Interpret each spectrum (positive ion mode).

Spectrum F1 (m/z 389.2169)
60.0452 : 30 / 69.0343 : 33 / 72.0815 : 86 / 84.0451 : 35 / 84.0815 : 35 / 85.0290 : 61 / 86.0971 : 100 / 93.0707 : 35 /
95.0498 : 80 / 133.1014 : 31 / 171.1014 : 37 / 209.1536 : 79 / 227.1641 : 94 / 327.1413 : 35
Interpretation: Neutral losses: C6H10O5 to 227.1641, C6H12O6 to 209.1536. By mass alone: 133.1014 C10H13+, 95.0498 C6H7O+, 86.0971 C5H12N+, 85.0290 C4H5O2+, 84.0815 C5H10N+, 84.0451 C4H6NO+. Often a marker: 86.0971 (leucine or isoleucine immonium), 84.0815 (lysine or pipecolate immonium), 84.0451 (glutamate or glutamine fragment); isomers are possible. Collision energy 27.5.

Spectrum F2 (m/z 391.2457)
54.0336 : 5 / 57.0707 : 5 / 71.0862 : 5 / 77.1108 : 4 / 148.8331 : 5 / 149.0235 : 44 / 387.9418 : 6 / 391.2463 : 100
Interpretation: By mass alone: 71.0862 C5H11+, 54.0336 C3H4N+. Collision energy 27.5.

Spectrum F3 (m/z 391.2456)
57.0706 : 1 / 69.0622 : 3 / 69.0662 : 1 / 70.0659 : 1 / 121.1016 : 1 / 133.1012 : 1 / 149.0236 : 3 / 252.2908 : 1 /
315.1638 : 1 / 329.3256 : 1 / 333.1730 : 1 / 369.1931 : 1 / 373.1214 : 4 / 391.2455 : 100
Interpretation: By mass alone: 133.1012 C10H13+, 121.1016 C9H13+. Collision energy 27.5.

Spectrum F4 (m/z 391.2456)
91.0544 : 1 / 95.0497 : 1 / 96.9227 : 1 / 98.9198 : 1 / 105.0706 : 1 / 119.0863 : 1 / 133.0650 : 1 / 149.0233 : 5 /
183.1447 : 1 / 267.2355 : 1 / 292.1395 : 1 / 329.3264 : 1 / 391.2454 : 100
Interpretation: Ion C21H36NaO5+, likely [M+Na]+ of C21H36O5; structure open. Collision energy 27.5.
Ranked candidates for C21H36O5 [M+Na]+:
  0.08 CCCCCCCc1ccc(OCCOCCOCCOCCO)cc1 (in silico)
  0.05 OCCCCCCCCCc1ccc(OCCOCCOCCO)cc1 (in silico)
  0.04 CC(C)OCC(=O)C=CC1CCC2(OCCO2)C1CCCCCCCO
  0.83 none of these
Peak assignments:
  m/z 391.2454 precursor
  m/z 149.0233 C8H5O3+
  m/z 133.0650 C9H9O+
  m/z 119.0863 C9H11+
  m/z 105.0706 C8H9+
  m/z 95.0497 C6H7O+
  m/z 91.0544 C7H7+

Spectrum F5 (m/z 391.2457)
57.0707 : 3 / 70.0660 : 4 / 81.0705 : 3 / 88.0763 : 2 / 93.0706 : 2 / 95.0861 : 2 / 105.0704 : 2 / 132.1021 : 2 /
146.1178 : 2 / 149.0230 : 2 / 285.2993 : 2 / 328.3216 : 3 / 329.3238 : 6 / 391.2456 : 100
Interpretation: By mass alone: 146.1178 C7H16NO2+, 132.1021 C6H14NO2+, 105.0704 C8H9+, 95.0861 C7H11+, 93.0706 C7H9+, 88.0763 C4H10NO+, 81.0705 C6H9+. Collision energy 27.5.

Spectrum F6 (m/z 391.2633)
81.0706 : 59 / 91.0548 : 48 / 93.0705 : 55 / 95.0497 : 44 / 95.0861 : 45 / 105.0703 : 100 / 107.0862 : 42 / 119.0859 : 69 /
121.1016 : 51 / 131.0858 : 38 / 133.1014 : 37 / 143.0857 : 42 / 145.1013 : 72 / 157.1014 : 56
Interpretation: Ion formula probably C27H35O2+. Collision energy 27.5.
Peak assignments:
  m/z 157.1014 C12H13+
  m/z 145.1013 C11H13+
  m/z 143.0857 C11H11+
  m/z 133.1014 C10H13+
  m/z 131.0858 C10H11+
  m/z 121.1016 C9H13+
  m/z 119.0859 C9H11+
  m/z 107.0862 C8H11+
  m/z 105.0703 C8H9+
  m/z 95.0861 C7H11+
  m/z 95.0497 C6H7O+
  m/z 93.0705 C7H9+
  m/z 91.0548 C7H7+
  m/z 81.0706 C6H9+

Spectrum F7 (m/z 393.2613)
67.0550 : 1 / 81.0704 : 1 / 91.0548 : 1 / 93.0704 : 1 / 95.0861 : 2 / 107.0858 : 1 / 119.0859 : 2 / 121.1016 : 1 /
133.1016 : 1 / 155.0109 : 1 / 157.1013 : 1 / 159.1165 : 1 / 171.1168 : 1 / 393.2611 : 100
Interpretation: Ion formula probably C21H38NaO5+. The call may need more than this one scan. Collision energy 27.5.
Peak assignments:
  m/z 393.2611 precursor
  m/z 171.1168 C13H15+
  m/z 159.1165 C12H15+
  m/z 157.1013 C12H13+
  m/z 133.1016 C10H13+
  m/z 121.1016 C9H13+
  m/z 119.0859 C9H11+
  m/z 107.0858 C8H11+
  m/z 95.0861 C7H11+
  m/z 93.0704 C7H9+
  m/z 91.0548 C7H7+
  m/z 81.0704 C6H9+
  m/z 67.0550 C5H7+

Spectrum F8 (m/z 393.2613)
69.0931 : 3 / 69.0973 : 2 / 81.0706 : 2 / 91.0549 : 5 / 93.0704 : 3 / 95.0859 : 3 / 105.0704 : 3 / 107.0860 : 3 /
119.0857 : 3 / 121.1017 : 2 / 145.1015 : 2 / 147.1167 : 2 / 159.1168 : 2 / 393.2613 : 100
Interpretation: By mass alone: 159.1168 C12H15+, 145.1015 C11H13+, 121.1017 C9H13+, 119.0857 C9H11+, 107.0860 C8H11+, 105.0704 C8H9+, 95.0859 C7H11+, 93.0704 C7H9+, 91.0549 C7H7+. Often a marker: 91.0549 (benzyl or tropylium); isomers are possible. Ranked ion formulas (unconfirmed): C21H38NaO5+ (score 0.09, explains 72%). Collision energy 27.5.

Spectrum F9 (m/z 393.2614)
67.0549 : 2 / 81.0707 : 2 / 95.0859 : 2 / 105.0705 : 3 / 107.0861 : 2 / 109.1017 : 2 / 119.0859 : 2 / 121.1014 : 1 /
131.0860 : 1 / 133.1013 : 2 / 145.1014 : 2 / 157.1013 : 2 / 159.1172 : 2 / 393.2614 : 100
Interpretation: Ion C21H38NaO5+, likely [M+Na]+ of C21H38O5; structure open. Collision energy 27.5.
Peak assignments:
  m/z 393.2614 precursor
  m/z 159.1172 C12H15+
  m/z 157.1013 C12H13+
  m/z 145.1014 C11H13+
  m/z 133.1013 C10H13+
  m/z 131.0860 C10H11+
  m/z 121.1014 C9H13+
  m/z 119.0859 C9H11+
  m/z 109.1017 C8H13+
  m/z 107.0861 C8H11+
  m/z 105.0705 C8H9+
  m/z 95.0859 C7H11+
  m/z 81.0707 C6H9+
  m/z 67.0549 C5H7+

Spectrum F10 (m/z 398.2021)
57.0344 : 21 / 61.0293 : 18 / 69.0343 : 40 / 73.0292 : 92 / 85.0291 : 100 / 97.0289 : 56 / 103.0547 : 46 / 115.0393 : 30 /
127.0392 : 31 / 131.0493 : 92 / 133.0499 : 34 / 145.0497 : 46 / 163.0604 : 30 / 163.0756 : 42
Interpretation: [M+NH4]+ of C16H28O10; a weak lead is C=C(C)CCOC1OC(COC2OCC(O)C(O)C2O)C(O)C(O)C1O or something close to it. Likely class: Fatty Acyls. Collision energy 27.5.
Peak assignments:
  m/z 163.0756 C10H11O2+
  m/z 163.0604 C6H11O5+
  m/z 145.0497 C6H9O4+
  m/z 133.0499 C5H9O4+
  m/z 131.0493 C9H7O+
  m/z 127.0392 C6H7O3+
  m/z 115.0393 C5H7O3+
  m/z 103.0547 C8H7+
  m/z 97.0289 C5H5O2+
  m/z 85.0291 C4H5O2+
  m/z 73.0292 C3H5O2+
  m/z 69.0343 C4H5O+
  m/z 61.0293 C2H5O2+
  m/z 57.0344 C3H5O+

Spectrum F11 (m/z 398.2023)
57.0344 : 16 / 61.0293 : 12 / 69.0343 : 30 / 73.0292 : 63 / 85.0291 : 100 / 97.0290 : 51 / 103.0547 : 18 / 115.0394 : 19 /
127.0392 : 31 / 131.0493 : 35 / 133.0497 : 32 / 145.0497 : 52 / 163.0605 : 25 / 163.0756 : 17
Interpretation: [M+NH4]+ of C16H28O10; a weak lead is C=C(C)CCOC1OC(COC2OCC(O)C(O)C2O)C(O)C(O)C1O or something close to it. Likely class: Fatty Acyls. Collision energy 27.5.
Peak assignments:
  m/z 163.0756 C10H11O2+
  m/z 163.0605 C6H11O5+
  m/z 145.0497 C6H9O4+
  m/z 133.0497 C5H9O4+
  m/z 131.0493 C9H7O+
  m/z 127.0392 C6H7O3+
  m/z 115.0394 C5H7O3+
  m/z 103.0547 C8H7+
  m/z 97.0290 C5H5O2+
  m/z 85.0291 C4H5O2+
  m/z 73.0292 C3H5O2+
  m/z 69.0343 C4H5O+
  m/z 61.0293 C2H5O2+
  m/z 57.0344 C3H5O+

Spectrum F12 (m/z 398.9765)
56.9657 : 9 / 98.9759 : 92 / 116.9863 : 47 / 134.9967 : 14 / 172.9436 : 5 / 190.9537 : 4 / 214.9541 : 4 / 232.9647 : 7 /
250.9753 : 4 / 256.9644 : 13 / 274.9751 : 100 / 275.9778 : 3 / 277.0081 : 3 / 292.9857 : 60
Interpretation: Reads as inorganic or metal-containing ion. Collision energy 27.5.

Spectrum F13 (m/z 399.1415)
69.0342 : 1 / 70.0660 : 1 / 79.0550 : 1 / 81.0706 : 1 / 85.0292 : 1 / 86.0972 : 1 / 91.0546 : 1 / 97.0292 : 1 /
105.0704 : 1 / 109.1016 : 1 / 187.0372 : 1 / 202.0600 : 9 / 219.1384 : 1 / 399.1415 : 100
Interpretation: By mass alone: 109.1016 C8H13+, 105.0704 C8H9+, 97.0292 C5H5O2+, 91.0546 C7H7+, 81.0706 C6H9+. Collision energy 27.5.

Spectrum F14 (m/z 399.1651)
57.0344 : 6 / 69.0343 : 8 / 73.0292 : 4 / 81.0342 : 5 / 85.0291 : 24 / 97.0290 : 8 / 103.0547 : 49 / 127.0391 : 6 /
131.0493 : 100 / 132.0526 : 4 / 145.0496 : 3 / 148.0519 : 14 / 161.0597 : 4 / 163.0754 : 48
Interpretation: [M+H-H2O]+ of C19H28O10; a weak lead is COc1cc(C=CCO)ccc1OC(CO)COC1OC(CO)C(O)C(O)C1O or something close to it. Collision energy 27.5.
Ranked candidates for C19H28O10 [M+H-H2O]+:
  0.14 COc1cc(C=CCO)ccc1OC(CO)COC1OC(CO)C(O)C(O)C1O
  0.04 COc1cc(C=CCOC(CO)COC2OC(CO)C(O)C(O)C2O)ccc1O
  0.82 none of these
Peak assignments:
  m/z 163.0754 C10H11O2+
  m/z 161.0597 C10H9O2+
  m/z 148.0519 C9H8O2+•
  m/z 131.0493 C9H7O+
  m/z 127.0391 C6H7O3+
  m/z 103.0547 C8H7+
  m/z 97.0290 C5H5O2+
  m/z 85.0291 C4H5O2+
  m/z 81.0342 C5H5O+
  m/z 69.0343 C4H5O+
  m/z 57.0344 C3H5O+

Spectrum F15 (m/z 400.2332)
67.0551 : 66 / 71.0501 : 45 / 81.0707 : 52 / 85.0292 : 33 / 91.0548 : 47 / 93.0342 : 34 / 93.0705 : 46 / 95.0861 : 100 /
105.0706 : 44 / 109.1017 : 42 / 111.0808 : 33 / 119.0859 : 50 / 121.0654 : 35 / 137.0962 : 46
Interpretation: Ion C20H34NO7+, likely [M+NH4]+ of C20H30O7; structure open. Collision energy 27.5.
Peak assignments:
  m/z 137.0962 C9H13O+
  m/z 121.0654 C8H9O+
  m/z 119.0859 C9H11+
  m/z 111.0808 C7H11O+
  m/z 109.1017 C8H13+
  m/z 105.0706 C8H9+
  m/z 95.0861 C7H11+
  m/z 93.0705 C7H9+
  m/z 93.0342 C6H5O+
  m/z 91.0548 C7H7+
  m/z 85.0292 C4H5O2+
  m/z 81.0707 C6H9+
  m/z 71.0501 C4H7O+
  m/z 67.0551 C5H7+

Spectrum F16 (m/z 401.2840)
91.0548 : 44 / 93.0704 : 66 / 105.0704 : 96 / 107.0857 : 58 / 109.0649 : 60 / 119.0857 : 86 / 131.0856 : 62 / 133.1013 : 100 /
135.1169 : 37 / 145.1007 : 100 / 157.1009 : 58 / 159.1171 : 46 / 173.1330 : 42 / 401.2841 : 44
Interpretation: By mass alone: 173.1330 C13H17+, 159.1171 C12H15+, 135.1169 C10H15+, 133.1013 C10H13+, 131.0856 C10H11+, 119.0857 C9H11+, 109.0649 C7H9O+, 107.0857 C8H11+, 105.0704 C8H9+, 93.0704 C7H9+, 91.0548 C7H7+. Often a marker: 91.0548 (benzyl or tropylium); isomers are possible. Collision energy 27.5.

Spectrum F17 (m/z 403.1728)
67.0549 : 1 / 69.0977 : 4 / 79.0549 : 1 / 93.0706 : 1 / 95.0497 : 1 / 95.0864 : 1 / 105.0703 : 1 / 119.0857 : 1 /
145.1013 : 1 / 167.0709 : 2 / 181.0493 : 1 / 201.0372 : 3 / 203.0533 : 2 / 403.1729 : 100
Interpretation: Ion formula probably C20H28NaO7+. Collision energy 27.5.
Peak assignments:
  m/z 403.1729 precursor
  m/z 203.0533 C6H12NaO6+
  m/z 201.0372 C6H10NaO6+
  m/z 181.0493 C9H9O4+
  m/z 167.0709 C9H11O3+
  m/z 145.1013 C11H13+
  m/z 119.0857 C9H11+
  m/z 105.0703 C8H9+
  m/z 95.0864 C7H11+
  m/z 95.0497 C6H7O+
  m/z 93.0706 C7H9+
  m/z 79.0549 C6H7+
  m/z 67.0549 C5H7+

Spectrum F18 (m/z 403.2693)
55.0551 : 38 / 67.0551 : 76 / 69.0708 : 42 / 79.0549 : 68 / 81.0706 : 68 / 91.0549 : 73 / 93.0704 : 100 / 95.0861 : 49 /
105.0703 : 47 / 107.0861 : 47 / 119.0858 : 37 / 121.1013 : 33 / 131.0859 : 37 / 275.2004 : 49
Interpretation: Tentatively the lipid MG 18:2;O3 (C21H38O7, [M+H]+). Collision energy 27.5.
Peak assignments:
  m/z 275.2004 C18H27O2+ (loss of C3H12O5)
  m/z 131.0859 C10H11+
  m/z 121.1013 C9H13+
  m/z 119.0858 C9H11+
  m/z 107.0861 C8H11+
  m/z 105.0703 C8H9+
  m/z 95.0861 C7H11+
  m/z 93.0704 C7H9+
  m/z 91.0549 C7H7+
  m/z 81.0706 C6H9+
  m/z 79.0549 C6H7+
  m/z 69.0708 C5H9+
  m/z 67.0551 C5H7+
  m/z 55.0551 C4H7+

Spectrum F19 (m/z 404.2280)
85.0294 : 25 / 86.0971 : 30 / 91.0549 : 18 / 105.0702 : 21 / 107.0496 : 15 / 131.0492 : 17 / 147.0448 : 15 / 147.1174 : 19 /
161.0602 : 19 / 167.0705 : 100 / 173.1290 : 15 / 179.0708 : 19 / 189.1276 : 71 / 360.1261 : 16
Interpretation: Ion formula probably C19H34NO8+. Collision energy 27.5.
Peak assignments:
  m/z 189.1276 C13H17O+
  m/z 179.0708 C10H11O3+
  m/z 167.0705 C9H11O3+
  m/z 161.0602 C10H9O2+
  m/z 147.1174 C11H15+
  m/z 147.0448 C9H7O2+
  m/z 131.0492 C9H7O+
  m/z 107.0496 C7H7O+
  m/z 105.0702 C8H9+
  m/z 91.0549 C7H7+
  m/z 85.0294 C4H5O2+

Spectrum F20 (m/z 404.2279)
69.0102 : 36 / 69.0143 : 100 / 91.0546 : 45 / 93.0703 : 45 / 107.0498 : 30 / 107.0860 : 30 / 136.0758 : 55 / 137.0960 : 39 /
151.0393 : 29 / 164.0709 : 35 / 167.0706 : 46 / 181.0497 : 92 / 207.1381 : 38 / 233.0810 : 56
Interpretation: By mass alone: 137.0960 C9H13O+, 136.0758 C8H10NO+, 107.0860 C8H11+, 107.0498 C7H7O+, 93.0703 C7H9+, 91.0546 C7H7+. Often a marker: 136.0758 (tyrosine immonium), 91.0546 (benzyl or tropylium); isomers are possible. Collision energy 27.5.

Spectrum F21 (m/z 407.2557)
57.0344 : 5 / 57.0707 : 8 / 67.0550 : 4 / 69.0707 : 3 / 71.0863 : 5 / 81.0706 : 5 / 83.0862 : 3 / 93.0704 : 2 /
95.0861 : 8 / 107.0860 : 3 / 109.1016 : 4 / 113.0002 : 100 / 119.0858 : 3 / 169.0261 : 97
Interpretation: Ion C20H40O6P+, likely [M+H]+ of C20H39O6P; structure open. Collision energy 27.5.
Ranked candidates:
  0.16 CCCCCCCCCCCCCCCC(=O)OCC1COP(=O)(OC)O1 as [M+H]+ (in silico)
  0.09 CCCCCCCCCCCCCCCC(=O)OCC(O)COP(=O)(O)OC as [M+H-H2O]+
  0.75 none of these
Peak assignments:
  m/z 169.0261 C4H10O5P+
  m/z 113.0002 CH6O4P+
  m/z 95.0861 C7H11+
  m/z 81.0706 C6H9+
  m/z 71.0863 C5H11+
  m/z 57.0707 C4H9+
  m/z 57.0344 C3H5O+

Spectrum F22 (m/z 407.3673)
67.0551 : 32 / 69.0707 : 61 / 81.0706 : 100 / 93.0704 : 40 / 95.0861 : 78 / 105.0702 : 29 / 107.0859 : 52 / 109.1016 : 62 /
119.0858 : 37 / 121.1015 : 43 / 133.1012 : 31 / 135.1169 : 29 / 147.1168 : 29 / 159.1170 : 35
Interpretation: Ranked ion formulas (unconfirmed): C30H47+ (score 0.80, explains 81%). Under C30H47+: peaks explained: 159.1170 C12H15+, 147.1168 C11H15+, 135.1169 C10H15+, 133.1012 C10H13+, 121.1015 C9H13+, 119.0858 C9H11+, 109.1016 C8H13+, 107.0859 C8H11+, 105.0702 C8H9+, 95.0861 C7H11+, 93.0704 C7H9+, 81.0706 C6H9+, 69.0707 C5H9+, 67.0551 C5H7+. Collision energy 27.5.

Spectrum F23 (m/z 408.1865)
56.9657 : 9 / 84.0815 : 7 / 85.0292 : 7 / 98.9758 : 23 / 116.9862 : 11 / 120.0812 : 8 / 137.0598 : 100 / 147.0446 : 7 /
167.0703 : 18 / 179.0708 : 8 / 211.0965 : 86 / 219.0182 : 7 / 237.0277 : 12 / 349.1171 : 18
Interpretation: Ion C17H30NO10+, likely [M+NH4]+ of C17H26O10; structure open. Collision energy 27.5.
Peak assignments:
  m/z 211.0965 C11H15O4+ (loss of C6H15NO6)
  m/z 179.0708 C10H11O3+
  m/z 167.0703 C9H11O3+
  m/z 147.0446 C9H7O2+
  m/z 137.0598 C8H9O2+
  m/z 85.0292 C4H5O2+

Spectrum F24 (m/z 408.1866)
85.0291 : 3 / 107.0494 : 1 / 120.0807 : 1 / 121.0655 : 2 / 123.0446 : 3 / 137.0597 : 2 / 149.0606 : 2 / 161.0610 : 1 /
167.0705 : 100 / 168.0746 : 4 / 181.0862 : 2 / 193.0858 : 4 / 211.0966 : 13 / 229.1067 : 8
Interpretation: [M+NH4]+ of C17H26O10; a weak lead is COc1cc(CC(O)CO)cc(OC)c1OC1OC(CO)C(O)C(O)C1O or something close to it. Collision energy 27.5.
Ranked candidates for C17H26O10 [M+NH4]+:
  0.53 COc1cc(CC(O)CO)cc(OC)c1OC1OC(CO)C(O)C(O)C1O
  0.10 Todatriol glucoside, COc1cc(CC(O)COC2OC(CO)C(O)C(O)C2O)cc(O)c1OC
  0.06 COc1cc(CC(O)COC2OC(CO)C(O)C(O)C2O)cc(OC)c1O
  0.31 none of these
Peak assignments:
  m/z 229.1067 C11H17O5+ (loss of C6H13NO5)
  m/z 211.0966 C11H15O4+ (loss of C6H15NO6)
  m/z 193.0858 C11H13O3+
  m/z 167.0705 C9H11O3+

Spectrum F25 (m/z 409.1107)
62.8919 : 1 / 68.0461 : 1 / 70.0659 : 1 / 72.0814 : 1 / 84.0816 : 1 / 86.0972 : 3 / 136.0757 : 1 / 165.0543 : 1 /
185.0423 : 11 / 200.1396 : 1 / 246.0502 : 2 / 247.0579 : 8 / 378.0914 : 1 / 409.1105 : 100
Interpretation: Neutral losses: C6H10O5 to 247.0579. By mass alone: 136.0757 C8H10NO+, 86.0972 C5H12N+, 72.0814 C4H10N+. Often a marker: 86.0972 (leucine or isoleucine immonium); isomers are possible. Collision energy 27.5.

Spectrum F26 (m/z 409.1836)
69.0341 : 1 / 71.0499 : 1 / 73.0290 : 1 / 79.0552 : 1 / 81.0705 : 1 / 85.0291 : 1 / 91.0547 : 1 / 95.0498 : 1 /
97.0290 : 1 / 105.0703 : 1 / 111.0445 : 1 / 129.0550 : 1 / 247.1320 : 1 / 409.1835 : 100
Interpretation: Ion formula probably C19H30NaO8+. Collision energy 27.5.
Peak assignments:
  m/z 409.1835 precursor
  m/z 247.1320 C13H20NaO3+ (loss of C6H10O5)
  m/z 129.0550 C6H9O3+
  m/z 111.0445 C6H7O2+
  m/z 105.0703 C8H9+
  m/z 97.0290 C5H5O2+
  m/z 95.0498 C6H7O+
  m/z 91.0547 C7H7+
  m/z 85.0291 C4H5O2+
  m/z 81.0705 C6H9+
  m/z 79.0552 C6H7+
  m/z 73.0290 C3H5O2+
  m/z 71.0499 C4H7O+
  m/z 69.0341 C4H5O+

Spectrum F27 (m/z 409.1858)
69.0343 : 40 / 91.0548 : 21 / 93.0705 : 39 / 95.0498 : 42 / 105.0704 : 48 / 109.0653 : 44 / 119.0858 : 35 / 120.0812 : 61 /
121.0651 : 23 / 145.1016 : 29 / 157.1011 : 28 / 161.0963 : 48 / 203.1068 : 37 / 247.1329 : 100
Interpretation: Neutral losses: C6H10O5 to 247.1329. By mass alone: 157.1011 C12H13+, 145.1016 C11H13+, 121.0651 C8H9O+, 120.0812 C8H10N+, 119.0858 C9H11+, 109.0653 C7H9O+, 105.0704 C8H9+, 95.0498 C6H7O+, 93.0705 C7H9+, 91.0548 C7H7+. Often a marker: 120.0812 (phenylalanine immonium), 91.0548 (benzyl or tropylium); isomers are possible. Collision energy 27.5.

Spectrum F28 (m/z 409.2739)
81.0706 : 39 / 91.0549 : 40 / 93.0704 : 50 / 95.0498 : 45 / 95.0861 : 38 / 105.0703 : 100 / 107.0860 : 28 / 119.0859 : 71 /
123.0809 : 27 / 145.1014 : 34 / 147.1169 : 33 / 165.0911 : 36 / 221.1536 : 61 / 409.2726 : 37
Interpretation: Ion C27H37O3+, likely [M+H]+ of C27H36O3; structure open. Collision energy 27.5.
Ranked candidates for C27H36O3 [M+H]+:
  0.23 Apo-10'-violaxanthal, CC(C=CC=O)=CC=CC=C(C)C=CC=C(C)C=CC12OC1(C)CC(O)CC2(C)C
  0.05 CC(C=CC=O)=CC=CC=C(C)C=CC=C(C)C1C=C2C(C)(C)CC(O)CC2(C)O1 (in silico)
  0.03 CC(=O)CCCC(C)(C)C(=O)C=CC(C)=CC=CC(C)=CC=CC=C(C)C=CC=O
  0.69 none of these
Peak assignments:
  m/z 409.2726 precursor
  m/z 221.1536 C14H21O2+ (loss of C13H16O)
  m/z 165.0911 C10H13O2+
  m/z 147.1169 C11H15+
  m/z 145.1014 C11H13+
  m/z 123.0809 C8H11O+
  m/z 119.0859 C9H11+
  m/z 107.0860 C8H11+
  m/z 105.0703 C8H9+
  m/z 95.0861 C7H11+
  m/z 95.0498 C6H7O+
  m/z 93.0704 C7H9+
  m/z 91.0549 C7H7+
  m/z 81.0706 C6H9+

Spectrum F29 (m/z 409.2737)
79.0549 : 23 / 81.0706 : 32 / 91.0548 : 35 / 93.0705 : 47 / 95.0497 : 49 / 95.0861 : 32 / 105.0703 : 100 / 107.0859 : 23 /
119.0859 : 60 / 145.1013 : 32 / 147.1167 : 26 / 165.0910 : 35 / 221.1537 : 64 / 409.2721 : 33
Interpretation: Ion C27H37O3+, likely [M+H]+ of C27H36O3; structure open. Likely class: Prenol lipids. Collision energy 27.5.
Ranked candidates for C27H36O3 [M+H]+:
  0.23 Apo-10'-violaxanthal, CC(C=CC=O)=CC=CC=C(C)C=CC=C(C)C=CC12OC1(C)CC(O)CC2(C)C
  0.05 CC(C=CC=O)=CC=CC=C(C)C=CC=C(C)C1C=C2C(C)(C)CC(O)CC2(C)O1 (in silico)
  0.03 CC(=O)CCCC(C)(C)C(=O)C=CC(C)=CC=CC(C)=CC=CC=C(C)C=CC=O
  0.69 none of these
Peak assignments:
  m/z 409.2721 precursor
  m/z 221.1537 C14H21O2+ (loss of C13H16O)
  m/z 165.0910 C10H13O2+
  m/z 147.1167 C11H15+
  m/z 145.1013 C11H13+
  m/z 119.0859 C9H11+
  m/z 107.0859 C8H11+
  m/z 105.0703 C8H9+
  m/z 95.0861 C7H11+
  m/z 95.0497 C6H7O+
  m/z 93.0705 C7H9+
  m/z 91.0548 C7H7+
  m/z 81.0706 C6H9+
  m/z 79.0549 C6H7+

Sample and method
Source given for the study: Platycodon grandiflorus
Acquired on: Q Exactive
Study: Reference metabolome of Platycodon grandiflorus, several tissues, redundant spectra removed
